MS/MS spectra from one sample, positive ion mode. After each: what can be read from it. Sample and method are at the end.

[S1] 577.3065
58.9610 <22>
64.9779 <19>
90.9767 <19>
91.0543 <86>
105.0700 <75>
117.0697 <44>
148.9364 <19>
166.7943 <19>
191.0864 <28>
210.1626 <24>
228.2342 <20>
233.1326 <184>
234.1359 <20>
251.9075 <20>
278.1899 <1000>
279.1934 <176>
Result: Low-mass fragments fit 105.0700 C8H9+, 91.0543 C7H7+. No confident formula. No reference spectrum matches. Eluted at 257 s.

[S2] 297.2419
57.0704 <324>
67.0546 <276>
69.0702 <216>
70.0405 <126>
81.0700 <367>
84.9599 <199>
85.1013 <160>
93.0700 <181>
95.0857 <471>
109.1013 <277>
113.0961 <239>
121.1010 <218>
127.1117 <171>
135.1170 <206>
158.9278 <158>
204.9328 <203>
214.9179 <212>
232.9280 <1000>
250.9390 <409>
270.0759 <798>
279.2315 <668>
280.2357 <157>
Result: Neutral losses: H2O to 279.2315. Ion formula C18H33O3+; adduct and structure open. Estimated probability 0.99. Eluted at 264 s.

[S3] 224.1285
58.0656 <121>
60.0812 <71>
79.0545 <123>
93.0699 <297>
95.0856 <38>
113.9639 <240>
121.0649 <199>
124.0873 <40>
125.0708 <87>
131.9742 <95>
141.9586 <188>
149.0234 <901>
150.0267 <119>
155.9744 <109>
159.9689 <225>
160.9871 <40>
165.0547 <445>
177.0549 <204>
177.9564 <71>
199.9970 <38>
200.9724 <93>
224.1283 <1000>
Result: Neutral losses: C3H9N to 165.0547. Ion formula C12H18NO3+; adduct and structure open. A better scan would help confirm this. Eluted at 258 s.

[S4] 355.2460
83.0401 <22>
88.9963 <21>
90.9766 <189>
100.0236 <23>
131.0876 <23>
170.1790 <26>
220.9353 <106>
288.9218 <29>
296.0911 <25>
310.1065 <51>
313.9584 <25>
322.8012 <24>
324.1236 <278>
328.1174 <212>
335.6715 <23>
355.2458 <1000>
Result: Ion formula C18H36NaO5+; adduct and structure open. This ion alone may not settle the call. Eluted at 266 s.

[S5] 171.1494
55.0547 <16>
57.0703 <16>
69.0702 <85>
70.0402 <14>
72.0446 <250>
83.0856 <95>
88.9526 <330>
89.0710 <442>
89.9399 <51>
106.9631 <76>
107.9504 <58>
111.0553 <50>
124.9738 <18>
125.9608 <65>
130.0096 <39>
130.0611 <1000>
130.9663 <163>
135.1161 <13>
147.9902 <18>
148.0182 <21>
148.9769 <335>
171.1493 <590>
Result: Ion formula C9H19N2O+; adduct and structure open. A better scan would help confirm this. Much of the strong signal is not assigned to this ion. Eluted at 259 s.

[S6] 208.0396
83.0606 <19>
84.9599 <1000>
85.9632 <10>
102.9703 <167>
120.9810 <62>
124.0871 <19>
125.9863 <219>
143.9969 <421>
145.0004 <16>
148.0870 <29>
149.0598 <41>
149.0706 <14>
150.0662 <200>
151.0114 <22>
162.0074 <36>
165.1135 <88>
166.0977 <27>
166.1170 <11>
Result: Probably not a sample metabolite as such: calcium adduct ion, CaC7H10N3O2+. Estimated probability 0.80. Eluted at 272 s.

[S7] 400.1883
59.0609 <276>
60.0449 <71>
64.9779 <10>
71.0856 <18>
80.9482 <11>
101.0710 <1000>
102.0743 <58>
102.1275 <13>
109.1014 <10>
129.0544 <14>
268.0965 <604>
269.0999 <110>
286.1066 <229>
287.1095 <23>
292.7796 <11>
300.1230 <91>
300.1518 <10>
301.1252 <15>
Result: Low-mass fragments fit 101.0710 C4H9N2O+, 60.0449 C2H6NO+, 59.0609 C2H7N2+. Candidate ion formulas, none certain: C21H26N3O5+, score 0.14. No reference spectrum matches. Eluted at 257 s.

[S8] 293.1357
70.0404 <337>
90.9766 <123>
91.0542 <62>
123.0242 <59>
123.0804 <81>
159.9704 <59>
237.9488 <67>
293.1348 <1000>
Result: Low-mass fragments fit 123.0804 C8H11O+, 91.0542 C7H7+. Often a marker: 91.0542 (benzyl or tropylium); isomers are possible. No confident formula. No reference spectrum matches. Eluted at 263 s.

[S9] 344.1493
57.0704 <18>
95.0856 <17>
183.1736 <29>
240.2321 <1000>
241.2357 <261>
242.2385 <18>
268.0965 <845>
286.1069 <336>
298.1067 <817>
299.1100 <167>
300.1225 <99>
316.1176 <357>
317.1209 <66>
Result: Neutral losses: C2H4 to 316.1176, C2H6O to 298.1067. C19H22NO5+; most likely C19H21NO5 as [M+H]+. No structure assigned. Estimated probability 0.86. Eluted at 256 s.

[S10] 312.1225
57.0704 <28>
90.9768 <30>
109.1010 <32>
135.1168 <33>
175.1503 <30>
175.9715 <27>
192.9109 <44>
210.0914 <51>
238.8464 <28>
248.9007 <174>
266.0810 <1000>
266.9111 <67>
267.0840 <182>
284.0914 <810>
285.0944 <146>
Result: Neutral losses: C2H4 to 284.0914, C2H6O to 266.0810. C18H18NO4+; most likely C18H17NO4 as [M+H]+. No structure assigned. A better scan would help confirm this. Estimated probability 0.85. Eluted at 263 s.

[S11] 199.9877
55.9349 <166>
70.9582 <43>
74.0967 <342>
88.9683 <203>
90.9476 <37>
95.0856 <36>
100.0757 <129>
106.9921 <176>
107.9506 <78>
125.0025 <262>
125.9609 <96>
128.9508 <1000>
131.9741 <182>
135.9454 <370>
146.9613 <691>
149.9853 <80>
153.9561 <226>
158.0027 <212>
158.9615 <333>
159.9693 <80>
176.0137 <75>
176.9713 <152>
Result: Likely inorganic or metal-containing ion. Estimated probability 0.80. Eluted at 266 s.

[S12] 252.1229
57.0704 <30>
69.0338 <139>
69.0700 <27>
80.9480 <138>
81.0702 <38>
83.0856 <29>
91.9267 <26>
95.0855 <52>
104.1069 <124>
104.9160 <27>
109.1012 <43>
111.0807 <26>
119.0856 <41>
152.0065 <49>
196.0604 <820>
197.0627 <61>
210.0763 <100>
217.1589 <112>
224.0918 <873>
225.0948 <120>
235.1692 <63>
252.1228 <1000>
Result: Neutral losses: C2H4 to 224.0918, C3H6 to 210.0763, C4H8 to 196.0604. Likely CCOC(=O)c1cc(C(=O)OCC)c(C)nc1C (C13H17NO4, [M+H]+). Estimated probability 0.73. Eluted at 262 s.
Possible structures for C13H17NO4 [M+H]+ (probability): CCOC(=O)c1cc(C(=O)OCC)c(C)nc1C: 73%; none of these: 27%

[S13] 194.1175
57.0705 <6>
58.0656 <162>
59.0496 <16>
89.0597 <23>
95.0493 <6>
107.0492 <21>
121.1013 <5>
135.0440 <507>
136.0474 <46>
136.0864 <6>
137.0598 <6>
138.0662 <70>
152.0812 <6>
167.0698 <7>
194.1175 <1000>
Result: Neutral losses: C3H9N to 135.0440. Tentatively (4-carboxyphenyl)methyl-trimethylazanium, C[N+](C)(C)Cc1ccc(C(=O)O)cc1 (C11H16NO2, [M]+). Estimated probability 0.56. Eluted at 277 s.
Possible structures for C11H16NO2 [M]+ (probability): (4-carboxyphenyl)methyl-trimethylazanium, C[N+](C)(C)Cc1ccc(C(=O)O)cc1: 56%; (3-carboxyphenyl)methyl-trimethylazanium, C[N+](C)(C)Cc1cccc(C(=O)O)c1: 6%; none of these: 38%

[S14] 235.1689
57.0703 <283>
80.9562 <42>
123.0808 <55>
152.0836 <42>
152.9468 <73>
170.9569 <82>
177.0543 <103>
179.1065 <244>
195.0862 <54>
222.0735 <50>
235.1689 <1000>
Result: Neutral losses: C4H8 to 179.1065. C15H23O2+; most likely C15H22O2 as [M+H]+. No structure assigned. A better scan would help confirm this. Estimated probability 0.79. Eluted at 274 s.

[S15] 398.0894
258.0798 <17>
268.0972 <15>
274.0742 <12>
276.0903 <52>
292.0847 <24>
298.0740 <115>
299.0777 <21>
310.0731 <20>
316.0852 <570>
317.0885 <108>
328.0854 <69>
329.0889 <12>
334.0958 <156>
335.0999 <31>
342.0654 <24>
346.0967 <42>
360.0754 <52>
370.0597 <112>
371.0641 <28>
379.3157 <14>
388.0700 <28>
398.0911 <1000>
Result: Neutral losses: C2H4 to 370.0597. Candidate ion formulas, none certain: C17H20NO8S+, score 0.77. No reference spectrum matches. Eluted at 279 s.

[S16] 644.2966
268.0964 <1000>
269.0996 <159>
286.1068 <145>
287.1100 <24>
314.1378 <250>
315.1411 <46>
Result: Likely Coumarin 314, CCOC(=O)c1cc2cc3c4c(c2oc1=O)CCCN4CCC3 (C18H19NO4, [2M+NH4]+). This ion alone may not settle the call. Estimated probability 0.82. Eluted at 280 s.

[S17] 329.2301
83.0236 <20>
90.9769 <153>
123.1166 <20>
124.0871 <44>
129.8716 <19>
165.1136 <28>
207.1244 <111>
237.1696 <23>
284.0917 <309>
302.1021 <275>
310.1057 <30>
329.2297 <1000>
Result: Low-mass fragments fit 165.1136 C8H13N4+, 124.0871 C6H10N3+, 83.0236 C3H3N2O+. No confident formula. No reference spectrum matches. Eluted at 271 s.

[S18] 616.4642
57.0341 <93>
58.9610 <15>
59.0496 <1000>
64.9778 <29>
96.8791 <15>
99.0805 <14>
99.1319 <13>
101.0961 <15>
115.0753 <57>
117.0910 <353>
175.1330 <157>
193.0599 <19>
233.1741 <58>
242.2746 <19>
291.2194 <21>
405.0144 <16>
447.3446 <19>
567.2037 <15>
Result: Likely PPG (10), CC(O)COC(C)COC(C)COC(C)COC(C)COC(C)COC(C)COC(C)COC(C)COC(C)CO (C30H62O11, [M+NH4]+). Estimated probability 0.81. Eluted at 272 s.
Possible structures for C30H62O11 [M+NH4]+ (probability): PPG (10), CC(O)COC(C)COC(C)COC(C)COC(C)COC(C)COC(C)COC(C)COC(C)COC(C)CO: 81%; CC(O)COC(C)COC(C)COC(C)COC(C)COCC(C)OCC(C)OCC(C)OCC(C)OCC(C)O: 6%; none of these: 13%

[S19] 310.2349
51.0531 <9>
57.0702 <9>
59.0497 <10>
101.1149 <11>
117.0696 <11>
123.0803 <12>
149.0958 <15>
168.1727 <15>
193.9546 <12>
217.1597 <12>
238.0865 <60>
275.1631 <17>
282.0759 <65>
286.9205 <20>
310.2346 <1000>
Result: Ion formula C16H33NNaO3+; adduct and structure open. This ion alone may not settle the call. Eluted at 266 s.

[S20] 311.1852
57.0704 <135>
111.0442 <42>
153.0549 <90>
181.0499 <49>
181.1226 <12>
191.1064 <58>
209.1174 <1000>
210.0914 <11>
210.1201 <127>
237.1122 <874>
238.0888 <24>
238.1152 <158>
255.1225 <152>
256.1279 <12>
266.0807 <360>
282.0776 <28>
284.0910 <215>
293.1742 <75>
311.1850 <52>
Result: Neutral losses: C4H8 to 255.1225. C17H27O5+; most likely C17H26O5 as [M+H]+. No structure assigned. A better scan would help confirm this. Estimated probability 0.83. Eluted at 272 s.

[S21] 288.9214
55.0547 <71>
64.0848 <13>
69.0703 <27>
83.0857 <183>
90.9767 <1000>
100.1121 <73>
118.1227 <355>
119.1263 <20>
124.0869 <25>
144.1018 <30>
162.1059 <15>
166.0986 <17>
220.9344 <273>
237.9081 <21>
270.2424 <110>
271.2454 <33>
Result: Likely inorganic or metal-containing ion. A better scan would help confirm this. Estimated probability 0.78. Eluted at 268 s.

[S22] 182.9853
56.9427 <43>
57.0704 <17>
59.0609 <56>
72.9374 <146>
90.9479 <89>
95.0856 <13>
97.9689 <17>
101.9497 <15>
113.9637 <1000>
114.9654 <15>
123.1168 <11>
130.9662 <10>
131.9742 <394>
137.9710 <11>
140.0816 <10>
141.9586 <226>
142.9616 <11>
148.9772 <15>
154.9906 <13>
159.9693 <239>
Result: Likely inorganic or metal-containing ion. Estimated probability 0.80. Eluted at 267 s.

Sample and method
Organism or sample type: Mus musculus
Instrument: Q Exactive
Preparation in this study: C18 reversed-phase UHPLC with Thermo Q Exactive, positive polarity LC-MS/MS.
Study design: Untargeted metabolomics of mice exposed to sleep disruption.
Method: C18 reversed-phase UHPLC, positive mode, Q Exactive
Strain: C57BL/6N
Run type: standard
Material: standard mix
Data set: ONR MouseStudy
